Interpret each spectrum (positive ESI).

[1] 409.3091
MAJOR (> 15 %): 391.297 375.303 269.190 [C19H25O+] 267.175 [C19H23O+] 251.178 241.192 238.169 233.191 [C16H25O+] 227.138 225.163 [C17H21+] 213.166 [C16H21+] 211.147 209.133 [C16H17+] 207.119 [C16H15+] 199.149 [C15H19+] 195.117 [C15H15+] 192.113 191.108 [C12H15O2+] 187.112 [C13H15O+] 183.118 [C14H15+] 175.112 [C12H15O+] 174.101 173.133 [C13H17+] 173.096 [C12H13O+] 171.119 169.101 [C13H13+] 163.112 [C11H15O+] 159.119 157.103 147.117 [C11H15+] 145.103 133.101 [C10H13+] 131.085 [C10H11+] 119.086 [C9H11+] 107.087 [C8H11+] 105.071 [C8H9+]
Annotation?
Best ion formula, uncertain: C28H41O2+. (p = 0.77). Eluted at 7.4 min.

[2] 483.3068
MAJOR (> 15 %): 483.307 [C28H44NaO5+ (precursor)] 358.243 357.239 [C21H34NaO3+]
MINOR (≤ 15 %): 481.554 481.292 480.552 465.331 375.245 356.228 355.221
Which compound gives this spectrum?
Best ion formula, uncertain: C28H44NaO5+. (p = 0.66). Eluted at 7.4 min.
Candidates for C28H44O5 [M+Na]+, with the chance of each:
Chaxine D, CC(C)C(C)CCC(C)C1CCC2C(=CC(=O)OC3(C)CCC(O)CC3=O)C(=O)CCC21C: 0.23
not listed: 0.77

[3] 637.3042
MAJOR (> 15 %): 637.304 [C33H51O8P2+ (precursor)] 582.244 581.242 [C29H43O8P2+ (C4H8 lost)] 525.180 [C25H35O8P2+] 393.086 [C15H23O8P2+] 337.023
MINOR (≤ 15 %): 583.247 581.151 527.186 526.180 470.127 469.118 [C21H27O8P2+] 394.089 355.032 338.025 336.983 295.109 260.995 239.050 189.166 147.117 [C11H15+]
Identity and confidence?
Best ion formula, uncertain: C33H51O8P2+. (p = 0.58). Eluted at 7.5 min.
Candidates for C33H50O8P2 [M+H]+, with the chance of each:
CC(C)(C)c1ccc(OP2(=O)OCC3(CO2)COP(=O)(Oc2ccc(C(C)(C)C)cc2C(C)(C)C)OC3)c(C(C)(C)C)c1: 0.47
not listed: 0.53

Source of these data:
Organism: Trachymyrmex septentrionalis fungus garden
Mass spectrometer: maXis
Study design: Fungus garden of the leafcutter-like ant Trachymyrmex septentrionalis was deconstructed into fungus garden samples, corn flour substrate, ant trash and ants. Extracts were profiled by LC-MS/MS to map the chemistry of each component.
Sample: material: fungus garden; method: C18 reversed phase, ESI positive, maXis Q-TOF; extract: dichloromethane:methanol 2:1
Project: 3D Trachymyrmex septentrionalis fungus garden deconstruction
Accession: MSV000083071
